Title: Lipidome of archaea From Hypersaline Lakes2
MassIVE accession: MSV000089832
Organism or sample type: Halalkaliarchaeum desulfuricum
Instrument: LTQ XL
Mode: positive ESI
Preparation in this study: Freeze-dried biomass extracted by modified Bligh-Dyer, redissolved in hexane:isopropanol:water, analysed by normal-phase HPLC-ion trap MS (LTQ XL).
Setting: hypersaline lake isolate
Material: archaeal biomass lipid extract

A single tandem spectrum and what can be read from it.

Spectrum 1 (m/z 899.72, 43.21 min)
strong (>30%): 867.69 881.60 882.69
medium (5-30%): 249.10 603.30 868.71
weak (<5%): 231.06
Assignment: Tentative composition C51H100N2O8P+.
